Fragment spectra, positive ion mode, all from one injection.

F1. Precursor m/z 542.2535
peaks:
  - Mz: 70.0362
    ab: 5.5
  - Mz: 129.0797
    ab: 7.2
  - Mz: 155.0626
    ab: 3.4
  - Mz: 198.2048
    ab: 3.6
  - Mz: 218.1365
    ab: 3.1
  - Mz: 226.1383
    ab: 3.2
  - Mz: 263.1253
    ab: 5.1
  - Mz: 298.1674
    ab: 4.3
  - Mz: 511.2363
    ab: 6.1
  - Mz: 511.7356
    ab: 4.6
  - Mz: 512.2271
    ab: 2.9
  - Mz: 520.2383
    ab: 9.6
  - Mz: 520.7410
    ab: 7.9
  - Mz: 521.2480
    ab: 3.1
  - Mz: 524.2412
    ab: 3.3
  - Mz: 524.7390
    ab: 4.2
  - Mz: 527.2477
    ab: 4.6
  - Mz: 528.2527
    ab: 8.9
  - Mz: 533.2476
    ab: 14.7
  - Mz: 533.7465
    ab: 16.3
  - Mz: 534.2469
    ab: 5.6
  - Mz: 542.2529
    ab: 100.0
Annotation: Neutral losses: H2O to 524.2412. Elutes at 254 s.

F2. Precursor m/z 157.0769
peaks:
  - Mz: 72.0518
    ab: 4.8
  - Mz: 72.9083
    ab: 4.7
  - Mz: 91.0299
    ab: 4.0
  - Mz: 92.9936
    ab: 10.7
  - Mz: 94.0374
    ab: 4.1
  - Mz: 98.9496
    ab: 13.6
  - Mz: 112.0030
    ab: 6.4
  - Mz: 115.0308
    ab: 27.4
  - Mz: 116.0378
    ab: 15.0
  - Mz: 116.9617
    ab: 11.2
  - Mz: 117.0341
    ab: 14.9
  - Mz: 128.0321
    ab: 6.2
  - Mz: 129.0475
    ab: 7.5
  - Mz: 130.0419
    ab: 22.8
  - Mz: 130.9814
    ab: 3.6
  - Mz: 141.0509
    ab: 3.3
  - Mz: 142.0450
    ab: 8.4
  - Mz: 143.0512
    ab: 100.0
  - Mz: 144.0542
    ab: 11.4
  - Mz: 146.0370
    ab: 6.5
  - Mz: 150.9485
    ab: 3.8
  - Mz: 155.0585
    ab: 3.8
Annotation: Neutral losses: C3H6 to 115.0308. Elutes at 128 s.

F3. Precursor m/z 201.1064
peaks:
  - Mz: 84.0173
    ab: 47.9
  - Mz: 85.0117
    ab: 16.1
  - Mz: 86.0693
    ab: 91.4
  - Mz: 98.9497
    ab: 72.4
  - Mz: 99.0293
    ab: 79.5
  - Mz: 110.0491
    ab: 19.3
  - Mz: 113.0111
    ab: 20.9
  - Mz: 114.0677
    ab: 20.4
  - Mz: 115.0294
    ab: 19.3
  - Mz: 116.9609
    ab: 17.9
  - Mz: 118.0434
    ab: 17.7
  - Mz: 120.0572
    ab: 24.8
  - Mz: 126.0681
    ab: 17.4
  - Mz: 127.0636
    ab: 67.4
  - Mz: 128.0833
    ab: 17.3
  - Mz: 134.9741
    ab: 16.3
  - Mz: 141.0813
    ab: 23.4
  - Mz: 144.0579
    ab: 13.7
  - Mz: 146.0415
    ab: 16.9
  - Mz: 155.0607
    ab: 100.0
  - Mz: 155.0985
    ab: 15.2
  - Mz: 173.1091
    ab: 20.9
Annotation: No confident match or formula. Elutes at 64 s.

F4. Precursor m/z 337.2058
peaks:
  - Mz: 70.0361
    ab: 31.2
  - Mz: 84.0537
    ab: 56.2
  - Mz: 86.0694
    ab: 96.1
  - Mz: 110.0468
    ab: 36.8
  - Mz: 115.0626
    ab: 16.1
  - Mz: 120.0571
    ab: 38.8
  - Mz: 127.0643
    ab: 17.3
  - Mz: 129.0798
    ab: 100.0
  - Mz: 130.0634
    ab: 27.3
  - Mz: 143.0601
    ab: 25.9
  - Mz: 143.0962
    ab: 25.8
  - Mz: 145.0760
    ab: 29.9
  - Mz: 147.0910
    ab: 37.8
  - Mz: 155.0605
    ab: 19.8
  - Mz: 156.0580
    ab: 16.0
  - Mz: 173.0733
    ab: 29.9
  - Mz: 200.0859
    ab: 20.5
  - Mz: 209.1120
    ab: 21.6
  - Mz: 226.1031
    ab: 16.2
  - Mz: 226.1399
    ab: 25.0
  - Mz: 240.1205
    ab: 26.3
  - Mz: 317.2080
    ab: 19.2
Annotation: Fragments with one fitting formula: 145.0760 C9H9N2+. Elutes at 143 s.

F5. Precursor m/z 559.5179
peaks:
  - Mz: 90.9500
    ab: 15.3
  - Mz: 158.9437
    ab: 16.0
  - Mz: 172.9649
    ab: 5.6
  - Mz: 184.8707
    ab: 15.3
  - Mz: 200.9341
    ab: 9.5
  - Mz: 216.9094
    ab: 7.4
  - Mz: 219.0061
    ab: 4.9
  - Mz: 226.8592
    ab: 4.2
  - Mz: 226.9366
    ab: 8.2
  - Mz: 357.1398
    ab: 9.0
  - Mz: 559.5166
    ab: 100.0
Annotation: Likely inorganic or metal-containing ion. Confidence 0.80. Elutes at 549 s.

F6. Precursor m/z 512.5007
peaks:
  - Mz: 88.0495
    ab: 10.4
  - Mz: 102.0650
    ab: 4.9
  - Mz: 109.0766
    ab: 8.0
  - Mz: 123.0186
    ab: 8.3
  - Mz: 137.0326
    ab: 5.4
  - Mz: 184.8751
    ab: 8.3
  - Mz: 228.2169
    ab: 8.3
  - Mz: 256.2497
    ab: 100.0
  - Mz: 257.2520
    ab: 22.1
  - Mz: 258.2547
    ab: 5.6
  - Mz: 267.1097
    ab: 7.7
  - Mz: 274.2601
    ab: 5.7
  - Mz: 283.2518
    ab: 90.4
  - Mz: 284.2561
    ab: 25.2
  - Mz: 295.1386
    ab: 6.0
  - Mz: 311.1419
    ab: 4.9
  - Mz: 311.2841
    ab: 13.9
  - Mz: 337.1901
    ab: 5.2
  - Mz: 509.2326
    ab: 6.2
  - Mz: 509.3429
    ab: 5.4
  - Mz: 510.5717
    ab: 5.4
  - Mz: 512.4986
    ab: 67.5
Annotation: Fragments with one fitting formula: 123.0186 C5H3N2O2+, 109.0766 C6H9N2+. Elutes at 398 s.

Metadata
Organism: Staphylococcus sp.
MS platform: impact HD
This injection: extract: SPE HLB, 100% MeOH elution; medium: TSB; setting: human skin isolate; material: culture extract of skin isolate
Title: Human Skin Microbiome Isolates
Tags: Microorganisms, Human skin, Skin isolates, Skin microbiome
